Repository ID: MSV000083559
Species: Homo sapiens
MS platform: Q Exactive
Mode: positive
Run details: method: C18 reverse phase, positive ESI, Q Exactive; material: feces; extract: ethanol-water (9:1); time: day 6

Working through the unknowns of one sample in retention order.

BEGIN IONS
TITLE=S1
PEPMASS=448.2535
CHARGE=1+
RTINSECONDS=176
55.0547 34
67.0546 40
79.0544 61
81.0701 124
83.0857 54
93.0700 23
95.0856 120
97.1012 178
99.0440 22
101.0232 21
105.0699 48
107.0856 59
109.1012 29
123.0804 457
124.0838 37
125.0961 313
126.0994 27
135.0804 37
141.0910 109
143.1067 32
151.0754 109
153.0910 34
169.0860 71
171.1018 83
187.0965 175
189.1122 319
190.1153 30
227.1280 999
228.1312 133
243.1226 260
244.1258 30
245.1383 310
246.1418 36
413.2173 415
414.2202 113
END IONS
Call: Best ion formula, uncertain: C21H38NO9+.
Annotated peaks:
  m/z 67.0546 C5H7+
  m/z 79.0544 C6H7+
  m/z 81.0701 C6H9+
  m/z 83.0857 C6H11+
  m/z 95.0856 C7H11+
  m/z 97.1012 C7H13+
  m/z 105.0699 C8H9+
  m/z 107.0856 C8H11+
  m/z 123.0804 C8H11O+
  m/z 125.0961 C8H13O+
  m/z 141.0910 C8H13O2+
  m/z 151.0754 C9H11O2+
  m/z 169.0860 C9H13O3+
  m/z 171.1018 C9H15O3+
  m/z 187.0965 C9H15O4+
  m/z 189.1122 C9H17O4+
  m/z 227.1280 C12H19O4+
  m/z 243.1226 C12H19O5+
  m/z 245.1383 C12H21O5+
  m/z 413.2173 C21H33O8+ loss of H2O + NH3

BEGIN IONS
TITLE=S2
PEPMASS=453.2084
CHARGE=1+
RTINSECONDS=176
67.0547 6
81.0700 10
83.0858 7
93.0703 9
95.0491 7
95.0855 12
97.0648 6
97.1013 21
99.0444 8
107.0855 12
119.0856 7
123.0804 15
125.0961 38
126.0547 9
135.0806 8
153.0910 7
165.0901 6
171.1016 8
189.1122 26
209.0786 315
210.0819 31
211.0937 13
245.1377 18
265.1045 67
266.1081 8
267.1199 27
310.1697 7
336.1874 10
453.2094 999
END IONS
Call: Ion C21H34NaO9+, likely [M+Na]+ of C21H34O9; structure open.
Annotated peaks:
  m/z 97.1013 C7H13+
  m/z 123.0804 C8H11O+
  m/z 125.0961 C8H13O+
  m/z 189.1122 C9H17O4+
  m/z 209.0786 C9H14NaO4+
  m/z 211.0937 C9H16NaO4+
  m/z 265.1045 C12H18NaO5+
  m/z 267.1199 C12H20NaO5+
  m/z 453.2094 precursor

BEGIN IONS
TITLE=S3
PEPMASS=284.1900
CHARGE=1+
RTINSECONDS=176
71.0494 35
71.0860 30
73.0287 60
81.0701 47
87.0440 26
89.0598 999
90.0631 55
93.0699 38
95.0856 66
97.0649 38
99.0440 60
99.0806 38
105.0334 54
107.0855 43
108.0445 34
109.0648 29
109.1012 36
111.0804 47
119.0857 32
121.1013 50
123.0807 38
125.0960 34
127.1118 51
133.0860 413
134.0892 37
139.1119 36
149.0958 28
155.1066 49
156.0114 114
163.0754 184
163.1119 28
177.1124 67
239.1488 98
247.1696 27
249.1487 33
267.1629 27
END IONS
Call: Fragments with one fitting formula: 121.1013 C9H13+, 95.0856 C7H11+, 73.0287 C3H5O2+. No confident formula. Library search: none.

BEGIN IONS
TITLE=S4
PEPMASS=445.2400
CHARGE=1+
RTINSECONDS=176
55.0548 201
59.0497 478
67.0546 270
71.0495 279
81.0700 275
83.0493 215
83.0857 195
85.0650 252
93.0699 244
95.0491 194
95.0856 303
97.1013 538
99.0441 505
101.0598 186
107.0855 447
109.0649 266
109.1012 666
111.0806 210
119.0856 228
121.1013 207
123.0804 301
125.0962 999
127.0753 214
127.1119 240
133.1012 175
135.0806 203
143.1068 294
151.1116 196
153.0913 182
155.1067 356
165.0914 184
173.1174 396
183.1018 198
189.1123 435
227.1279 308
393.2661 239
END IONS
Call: Best ion formula, uncertain: C22H37O9+. This scan alone may not settle the call.
Annotated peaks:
  m/z 55.0548 C4H7+
  m/z 59.0497 C3H7O+
  m/z 67.0546 C5H7+
  m/z 71.0495 C4H7O+
  m/z 81.0700 C6H9+
  m/z 83.0493 C5H7O+
  m/z 83.0857 C6H11+
  m/z 85.0650 C5H9O+
  m/z 93.0699 C7H9+
  m/z 95.0491 C6H7O+
  m/z 95.0856 C7H11+
  m/z 97.1013 C7H13+
  m/z 99.0441 C5H7O2+
  m/z 101.0598 C5H9O2+
  m/z 107.0855 C8H11+
  m/z 109.0649 C7H9O+
  m/z 109.1012 C8H13+
  m/z 111.0806 C7H11O+
  m/z 119.0856 C9H11+
  m/z 121.1013 C9H13+
  m/z 123.0804 C8H11O+
  m/z 125.0962 C8H13O+
  m/z 127.0753 C7H11O2+
  m/z 127.1119 C8H15O+
  m/z 133.1012 C10H13+
  m/z 135.0806 C9H11O+
  m/z 143.1068 C8H15O2+
  m/z 151.1116 C10H15O+
  m/z 153.0913 C9H13O2+
  m/z 155.1067 C9H15O2+
  m/z 165.0914 C10H13O2+
  m/z 173.1174 C9H17O3+
  m/z 183.1018 C10H15O3+
  m/z 189.1123 C9H17O4+
  m/z 227.1279 C12H19O4+

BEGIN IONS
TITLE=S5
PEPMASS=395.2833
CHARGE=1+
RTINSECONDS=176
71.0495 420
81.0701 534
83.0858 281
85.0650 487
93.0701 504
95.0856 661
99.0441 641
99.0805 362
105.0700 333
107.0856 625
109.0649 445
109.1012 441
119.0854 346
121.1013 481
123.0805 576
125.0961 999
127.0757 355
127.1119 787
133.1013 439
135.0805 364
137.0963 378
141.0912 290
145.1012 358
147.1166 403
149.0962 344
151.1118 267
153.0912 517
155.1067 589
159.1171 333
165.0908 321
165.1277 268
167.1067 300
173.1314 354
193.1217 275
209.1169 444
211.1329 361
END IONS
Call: Fragments with one fitting formula: 159.1171 C12H15+, 147.1166 C11H15+, 145.1012 C11H13+, 133.1013 C10H13+, 121.1013 C9H13+, 119.0854 C9H11+, 109.1012 C8H13+, 107.0856 C8H11+, 105.0700 C8H9+, 95.0856 C7H11+, 93.0701 C7H9+, 83.0858 C6H11+, 81.0701 C6H9+. Tentative formulas, best first: C20H43O5S+ (100% of fragment height). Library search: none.

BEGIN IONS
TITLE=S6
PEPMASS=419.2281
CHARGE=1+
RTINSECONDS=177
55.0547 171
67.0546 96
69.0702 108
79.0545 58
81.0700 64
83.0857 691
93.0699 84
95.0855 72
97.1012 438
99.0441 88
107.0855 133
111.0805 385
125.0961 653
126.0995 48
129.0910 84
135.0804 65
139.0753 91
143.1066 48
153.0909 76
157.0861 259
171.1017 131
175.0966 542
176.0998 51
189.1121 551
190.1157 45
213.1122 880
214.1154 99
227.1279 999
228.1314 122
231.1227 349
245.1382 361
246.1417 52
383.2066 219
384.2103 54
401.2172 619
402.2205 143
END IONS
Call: Best ion formula, uncertain: C20H35O9+.
Annotated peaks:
  m/z 55.0547 C4H7+
  m/z 67.0546 C5H7+
  m/z 69.0702 C5H9+
  m/z 79.0545 C6H7+
  m/z 81.0700 C6H9+
  m/z 83.0857 C6H11+
  m/z 93.0699 C7H9+
  m/z 95.0855 C7H11+
  m/z 97.1012 C7H13+
  m/z 99.0441 C5H7O2+
  m/z 107.0855 C8H11+
  m/z 111.0805 C7H11O+
  m/z 125.0961 C8H13O+
  m/z 129.0910 C7H13O2+
  m/z 135.0804 C9H11O+
  m/z 139.0753 C8H11O2+
  m/z 143.1066 C8H15O2+
  m/z 153.0909 C9H13O2+
  m/z 157.0861 C8H13O3+
  m/z 171.1017 C9H15O3+
  m/z 175.0966 C8H15O4+
  m/z 189.1121 C9H17O4+
  m/z 213.1122 C11H17O4+
  m/z 227.1279 C12H19O4+
  m/z 231.1227 C11H19O5+
  m/z 245.1382 C12H21O5+
  m/z 383.2066 C20H31O7+ loss of 2 H2O
  m/z 401.2172 C20H33O8+ loss of H2O

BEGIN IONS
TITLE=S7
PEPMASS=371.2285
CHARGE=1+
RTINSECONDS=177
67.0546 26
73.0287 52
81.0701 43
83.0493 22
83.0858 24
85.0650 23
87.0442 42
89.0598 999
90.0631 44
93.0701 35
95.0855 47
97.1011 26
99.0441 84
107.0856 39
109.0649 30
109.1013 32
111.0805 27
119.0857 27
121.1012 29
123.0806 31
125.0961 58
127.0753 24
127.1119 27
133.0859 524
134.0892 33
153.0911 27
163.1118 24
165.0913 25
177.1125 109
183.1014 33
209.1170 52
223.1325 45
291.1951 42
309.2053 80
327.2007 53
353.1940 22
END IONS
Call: [M+H]+ of C16H34O9; probably Octaethylene glycol, OCCOCCOCCOCCOCCOCCOCCOCCO or a near isomer. Likely class: Organooxygen compounds.
Annotated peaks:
  m/z 73.0287 C3H5O2+
  m/z 81.0701 C6H9+
  m/z 87.0442 C4H7O2+
  m/z 89.0598 C4H9O2+
  m/z 95.0855 C7H11+
  m/z 99.0441 C5H7O2+
  m/z 125.0961 C8H13O+
  m/z 133.0859 C6H13O3+
  m/z 177.1125 C8H17O4+
  m/z 223.1325 C13H19O3+
  m/z 327.2007 C14H31O8+ loss of C2H4O
Chance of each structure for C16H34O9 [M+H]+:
  Octaethylene glycol, OCCOCCOCCOCCOCCOCCOCCOCCO (0.42)
  something else (0.58)

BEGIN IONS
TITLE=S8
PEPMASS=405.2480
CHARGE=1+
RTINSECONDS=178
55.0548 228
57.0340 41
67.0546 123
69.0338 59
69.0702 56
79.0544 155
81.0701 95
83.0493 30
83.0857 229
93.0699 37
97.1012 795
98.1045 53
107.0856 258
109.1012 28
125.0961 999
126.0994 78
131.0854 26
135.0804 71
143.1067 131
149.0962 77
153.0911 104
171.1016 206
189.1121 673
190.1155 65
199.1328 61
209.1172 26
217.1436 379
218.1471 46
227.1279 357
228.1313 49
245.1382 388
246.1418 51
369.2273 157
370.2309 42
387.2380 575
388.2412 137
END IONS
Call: Best ion formula, uncertain: C20H37O8+.
Annotated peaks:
  m/z 55.0548 C4H7+
  m/z 57.0340 C3H5O+
  m/z 67.0546 C5H7+
  m/z 69.0338 C4H5O+
  m/z 69.0702 C5H9+
  m/z 79.0544 C6H7+
  m/z 81.0701 C6H9+
  m/z 83.0857 C6H11+
  m/z 97.1012 C7H13+
  m/z 107.0856 C8H11+
  m/z 125.0961 C8H13O+
  m/z 135.0804 C9H11O+
  m/z 143.1067 C8H15O2+
  m/z 149.0962 C10H13O+
  m/z 153.0911 C9H13O2+
  m/z 171.1016 C9H15O3+
  m/z 189.1121 C9H17O4+
  m/z 199.1328 C11H19O3+
  m/z 217.1436 C11H21O4+
  m/z 227.1279 C12H19O4+
  m/z 245.1382 C12H21O5+
  m/z 369.2273 C20H33O6+ loss of 2 H2O
  m/z 387.2380 C20H35O7+ loss of H2O

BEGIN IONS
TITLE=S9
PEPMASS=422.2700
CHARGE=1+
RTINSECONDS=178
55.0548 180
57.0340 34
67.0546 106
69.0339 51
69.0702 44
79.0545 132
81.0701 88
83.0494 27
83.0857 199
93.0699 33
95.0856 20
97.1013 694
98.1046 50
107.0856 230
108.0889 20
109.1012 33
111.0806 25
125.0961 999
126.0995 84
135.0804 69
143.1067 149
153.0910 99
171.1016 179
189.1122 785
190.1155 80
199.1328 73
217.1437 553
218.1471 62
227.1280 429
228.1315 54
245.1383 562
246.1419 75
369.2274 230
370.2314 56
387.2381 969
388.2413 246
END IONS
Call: Fragments with one fitting formula: 107.0856 C8H11+, 97.1013 C7H13+, 83.0857 C6H11+, 81.0701 C6H9+, 79.0545 C6H7+, 67.0546 C5H7+, 55.0548 C4H7+. No confident formula. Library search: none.

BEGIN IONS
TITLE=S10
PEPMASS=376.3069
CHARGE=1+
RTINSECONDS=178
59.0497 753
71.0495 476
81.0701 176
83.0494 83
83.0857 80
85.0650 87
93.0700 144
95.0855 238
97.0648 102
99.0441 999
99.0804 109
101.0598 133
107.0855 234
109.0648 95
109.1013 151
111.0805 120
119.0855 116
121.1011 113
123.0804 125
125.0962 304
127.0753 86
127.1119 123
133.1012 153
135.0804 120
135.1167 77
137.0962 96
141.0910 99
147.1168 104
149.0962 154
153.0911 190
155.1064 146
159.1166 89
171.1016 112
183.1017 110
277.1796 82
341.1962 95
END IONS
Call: Ion C20H42NO5+, likely [M+NH4]+ of C20H38O5; structure open. This scan alone may not settle the call.
Annotated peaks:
  m/z 59.0497 C3H7O+
  m/z 71.0495 C4H7O+
  m/z 81.0701 C6H9+
  m/z 83.0494 C5H7O+
  m/z 83.0857 C6H11+
  m/z 85.0650 C5H9O+
  m/z 93.0700 C7H9+
  m/z 95.0855 C7H11+
  m/z 97.0648 C6H9O+
  m/z 99.0441 C5H7O2+
  m/z 99.0804 C6H11O+
  m/z 101.0598 C5H9O2+
  m/z 107.0855 C8H11+
  m/z 109.0648 C7H9O+
  m/z 109.1013 C8H13+
  m/z 111.0805 C7H11O+
  m/z 119.0855 C9H11+
  m/z 121.1011 C9H13+
  m/z 123.0804 C8H11O+
  m/z 125.0962 C8H13O+
  m/z 127.0753 C7H11O2+
  m/z 127.1119 C8H15O+
  m/z 133.1012 C10H13+
  m/z 135.0804 C9H11O+
  m/z 135.1167 C10H15+
  m/z 137.0962 C9H13O+
  m/z 141.0910 C8H13O2+
  m/z 147.1168 C11H15+
  m/z 149.0962 C10H13O+
  m/z 153.0911 C9H13O2+
  m/z 155.1064 C9H15O2+
  m/z 159.1166 C12H15+
  m/z 171.1016 C9H15O3+
  m/z 183.1017 C10H15O3+

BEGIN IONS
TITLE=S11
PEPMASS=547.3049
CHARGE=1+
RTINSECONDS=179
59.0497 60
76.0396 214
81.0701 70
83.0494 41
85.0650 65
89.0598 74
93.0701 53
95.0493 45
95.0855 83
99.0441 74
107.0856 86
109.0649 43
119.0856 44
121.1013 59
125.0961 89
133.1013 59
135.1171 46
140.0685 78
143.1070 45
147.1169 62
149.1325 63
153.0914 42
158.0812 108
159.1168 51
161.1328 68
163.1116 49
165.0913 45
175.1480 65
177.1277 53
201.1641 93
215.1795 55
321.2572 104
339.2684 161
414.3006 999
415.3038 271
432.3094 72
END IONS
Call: Best ion formula, uncertain: C26H47N2O8S+.
Annotated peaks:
  m/z 59.0497 C3H7O+
  m/z 76.0396 C2H6NO2+
  m/z 81.0701 C6H9+
  m/z 83.0494 C5H7O+
  m/z 85.0650 C5H9O+
  m/z 89.0598 C4H9O2+
  m/z 93.0701 C7H9+
  m/z 95.0493 C6H7O+
  m/z 95.0855 C7H11+
  m/z 99.0441 C5H7O2+
  m/z 107.0856 C8H11+
  m/z 109.0649 C7H9O+
  m/z 119.0856 C9H11+
  m/z 121.1013 C9H13+
  m/z 125.0961 C8H13O+
  m/z 133.1013 C10H13+
  m/z 135.1171 C10H15+
  m/z 143.1070 C8H15O2+
  m/z 147.1169 C11H15+
  m/z 149.1325 C11H17+
  m/z 153.0914 C9H13O2+
  m/z 158.0812 C7H12NO3+
  m/z 159.1168 C12H15+
  m/z 161.1328 C12H17+
  m/z 163.1116 C11H15O+
  m/z 165.0913 C10H13O2+
  m/z 175.1480 C13H19+
  m/z 177.1277 C12H17O+
  m/z 201.1641 C15H21+
  m/z 215.1795 C16H23+
  m/z 339.2684 C24H35O+
Chance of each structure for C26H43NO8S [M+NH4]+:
  CC(CCC(=O)NCC(=O)O)C1CCC2C3C(O)CC4CC(OS(=O)(=O)O)CCC4(C)C3CCC12C (0.25)
  glycochenodeoxycholic acid 7-sulfate, CC(CCC(=O)NCC(=O)O)C1CCC2C3C(OS(=O)(=O)O)CC4CC(O)CCC4(C)C3CCC12C (0.05)
  glycodeoxycholic acid 3-sulfate, CC(CCC(=O)NCC(=O)O)C1CCC2C3CCC4CC(OS(=O)(=O)O)CCC4(C)C3CC(O)C12C (0.05)
  something else (0.65)

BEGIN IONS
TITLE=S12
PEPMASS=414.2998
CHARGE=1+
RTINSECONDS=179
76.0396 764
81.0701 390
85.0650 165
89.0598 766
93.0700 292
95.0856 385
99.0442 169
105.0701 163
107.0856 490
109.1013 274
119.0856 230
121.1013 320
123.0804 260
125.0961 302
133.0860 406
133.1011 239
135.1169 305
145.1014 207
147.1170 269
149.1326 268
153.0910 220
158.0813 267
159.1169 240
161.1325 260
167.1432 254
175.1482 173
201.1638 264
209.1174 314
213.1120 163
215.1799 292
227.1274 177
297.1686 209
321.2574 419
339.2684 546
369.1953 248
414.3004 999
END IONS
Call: [M+H-2H2O]+ of C26H43NO5; probably Glycoursodeoxycholic acid, CC(CCC(=O)NCC(=O)O)C1CCC2C3C(O)CC4CC(O)CCC4(C)C3CCC12C or a near isomer. Likely class: Steroids and steroid derivatives.
Annotated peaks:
  m/z 76.0396 C2H6NO2+
  m/z 81.0701 C6H9+
  m/z 85.0650 C5H9O+
  m/z 93.0700 C7H9+
  m/z 95.0856 C7H11+
  m/z 99.0442 C5H7O2+
  m/z 105.0701 C8H9+
  m/z 107.0856 C8H11+
  m/z 109.1013 C8H13+
  m/z 119.0856 C9H11+
  m/z 121.1013 C9H13+
  m/z 123.0804 C8H11O+
  m/z 125.0961 C8H13O+
  m/z 133.1011 C10H13+
  m/z 135.1169 C10H15+
  m/z 145.1014 C11H13+
  m/z 147.1170 C11H15+
  m/z 149.1326 C11H17+
  m/z 153.0910 C9H13O2+
  m/z 158.0813 C7H12NO3+
  m/z 159.1169 C12H15+
  m/z 161.1325 C12H17+
  m/z 167.1432 C11H19O+
  m/z 175.1482 C13H19+
  m/z 201.1638 C15H21+
  m/z 209.1174 C12H17O3+
  m/z 215.1799 C16H23+
  m/z 321.2574 C24H33+ loss of C2H7NO3
  m/z 339.2684 C24H35O+ loss of C2H5NO2
  m/z 414.3004 precursor
Chance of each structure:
  Glycoursodeoxycholic acid, CC(CCC(=O)NCC(=O)O)C1CCC2C3C(O)CC4CC(O)CCC4(C)C3CCC12C as [M+H-2H2O]+ (0.08)
  CC(CCC(=O)NCC(=O)O)C1CCC2C3CC=C4CC(O)CCC4(C)C3CCC12C as [M+H-H2O]+ (0.07)
  Glycohyodeoxycholic acid, CC(CCC(=O)NCC(=O)O)C1CCC2C3CC(O)C4CC(O)CCC4(C)C3CCC12C as [M+H-2H2O]+ (0.04)
  something else (0.81)

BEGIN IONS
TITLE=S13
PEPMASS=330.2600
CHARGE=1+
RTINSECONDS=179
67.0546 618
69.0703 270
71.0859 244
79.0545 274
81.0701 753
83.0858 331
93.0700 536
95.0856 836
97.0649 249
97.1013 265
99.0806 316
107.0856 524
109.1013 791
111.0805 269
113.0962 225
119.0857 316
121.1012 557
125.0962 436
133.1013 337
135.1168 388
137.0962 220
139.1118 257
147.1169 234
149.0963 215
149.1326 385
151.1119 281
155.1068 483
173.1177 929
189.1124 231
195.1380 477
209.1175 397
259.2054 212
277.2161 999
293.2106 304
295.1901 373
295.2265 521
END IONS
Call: Fragments with one fitting formula: 121.1012 C9H13+, 119.0857 C9H11+, 109.1013 C8H13+, 107.0856 C8H11+, 97.1013 C7H13+, 95.0856 C7H11+, 93.0700 C7H9+, 83.0858 C6H11+, 81.0701 C6H9+, 79.0545 C6H7+, 71.0859 C5H11+, 69.0703 C5H9+, 67.0546 C5H7+. No confident formula. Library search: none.

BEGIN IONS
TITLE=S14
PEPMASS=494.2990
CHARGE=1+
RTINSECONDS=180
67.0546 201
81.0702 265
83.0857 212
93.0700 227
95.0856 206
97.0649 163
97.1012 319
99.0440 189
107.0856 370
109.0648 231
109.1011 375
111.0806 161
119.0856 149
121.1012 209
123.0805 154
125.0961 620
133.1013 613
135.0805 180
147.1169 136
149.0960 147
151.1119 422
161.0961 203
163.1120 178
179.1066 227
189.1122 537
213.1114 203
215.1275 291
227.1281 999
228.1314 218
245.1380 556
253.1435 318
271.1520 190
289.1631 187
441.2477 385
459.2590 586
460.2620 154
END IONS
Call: Fragments with one fitting formula: 147.1169 C11H15+, 133.1013 C10H13+, 121.1012 C9H13+, 119.0856 C9H11+, 109.1011 C8H13+, 107.0856 C8H11+, 97.1012 C7H13+, 95.0856 C7H11+, 93.0700 C7H9+, 83.0857 C6H11+, 81.0702 C6H9+, 67.0546 C5H7+. No confident formula. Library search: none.

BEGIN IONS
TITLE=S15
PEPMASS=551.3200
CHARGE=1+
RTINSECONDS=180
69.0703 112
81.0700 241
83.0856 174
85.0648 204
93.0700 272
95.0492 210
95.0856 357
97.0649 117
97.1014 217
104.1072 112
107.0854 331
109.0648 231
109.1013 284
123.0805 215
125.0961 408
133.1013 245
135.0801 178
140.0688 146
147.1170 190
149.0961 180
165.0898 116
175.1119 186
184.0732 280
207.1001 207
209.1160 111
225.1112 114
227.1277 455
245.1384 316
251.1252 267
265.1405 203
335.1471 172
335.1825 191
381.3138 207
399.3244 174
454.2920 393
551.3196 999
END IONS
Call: Fragments with one fitting formula: 147.1170 C11H15+, 133.1013 C10H13+, 109.1013 C8H13+, 107.0854 C8H11+, 104.1072 C5H14NO+, 97.1014 C7H13+, 95.0856 C7H11+, 93.0700 C7H9+, 83.0856 C6H11+, 81.0700 C6H9+, 69.0703 C5H9+. No confident formula. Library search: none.

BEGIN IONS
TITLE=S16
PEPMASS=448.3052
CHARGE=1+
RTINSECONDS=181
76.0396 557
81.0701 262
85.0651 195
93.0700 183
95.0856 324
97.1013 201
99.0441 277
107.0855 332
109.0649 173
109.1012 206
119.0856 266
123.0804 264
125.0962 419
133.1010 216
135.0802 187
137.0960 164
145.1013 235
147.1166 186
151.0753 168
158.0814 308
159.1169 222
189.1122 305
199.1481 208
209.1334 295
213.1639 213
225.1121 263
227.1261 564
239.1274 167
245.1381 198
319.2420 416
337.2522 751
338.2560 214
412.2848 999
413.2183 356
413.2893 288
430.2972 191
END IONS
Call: Tentatively glycocholic acid, CC(CCC(=O)NCC(=O)O)C1CCC2C3C(O)CC4CC(O)CCC4(C)C3CC(O)C12C or a related isomer (C26H43NO6, [M+H-H2O]+). Likely class: Steroids and steroid derivatives.
Annotated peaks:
  m/z 76.0396 C2H6NO2+
  m/z 81.0701 C6H9+
  m/z 85.0651 C5H9O+
  m/z 93.0700 C7H9+
  m/z 95.0856 C7H11+
  m/z 97.1013 C7H13+
  m/z 99.0441 C5H7O2+
  m/z 107.0855 C8H11+
  m/z 109.0649 C7H9O+
  m/z 109.1012 C8H13+
  m/z 119.0856 C9H11+
  m/z 123.0804 C8H11O+
  m/z 125.0962 C8H13O+
  m/z 133.1010 C10H13+
  m/z 135.0802 C9H11O+
  m/z 137.0960 C9H13O+
  m/z 145.1013 C11H13+
  m/z 147.1166 C11H15+
  m/z 151.0753 C9H11O2+
  m/z 158.0814 C7H12NO3+
  m/z 159.1169 C12H15+
  m/z 189.1122 C9H17O4+
  m/z 199.1481 C15H19+
  m/z 209.1334 C16H17+
  m/z 213.1639 C16H21+
  m/z 225.1121 C12H17O4+
  m/z 239.1274 C13H19O4+
  m/z 245.1381 C12H21O5+
  m/z 319.2420 C24H31+
  m/z 337.2522 C24H33O+
  m/z 412.2848 C26H38NO3+ loss of 2 H2O
  m/z 430.2972 C26H40NO4+ loss of H2O
Chance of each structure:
  glycocholic acid, CC(CCC(=O)NCC(=O)O)C1CCC2C3C(O)CC4CC(O)CCC4(C)C3CC(O)C12C as [M+H-H2O]+ (0.17)
  CC(CCC(=O)NCC(=O)O)C1CCC2C3C(O)C=C4CC(O)CCC4(C)C3CCC12C as [M+H]+ (0.03)
  something else (0.80)
